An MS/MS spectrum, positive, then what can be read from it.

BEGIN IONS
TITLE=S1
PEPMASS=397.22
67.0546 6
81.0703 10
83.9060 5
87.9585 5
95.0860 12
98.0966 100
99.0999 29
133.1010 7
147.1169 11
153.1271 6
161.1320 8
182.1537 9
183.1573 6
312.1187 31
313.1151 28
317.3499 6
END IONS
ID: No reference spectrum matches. No confident formula. Fragments with one fitting formula: 153.1271 C10H17O+, 147.1169 C11H15+, 133.1010 C10H13+, 98.0966 C6H12N+, 95.0860 C7H11+, 81.0703 C6H9+, 67.0546 C5H7+. It comes off at 289 s.

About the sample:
Species: Euphorbiaceae
MS platform: Q-Exactive Plus
Preparation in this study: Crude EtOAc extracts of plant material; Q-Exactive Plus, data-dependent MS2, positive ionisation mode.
Material: plant crude extract
Setting: New Caledonia
Extract: ethyl acetate
Method: Q-Exactive Plus, ddMS2, positive mode
Title: New Caledonian Euphorbiaceae part1
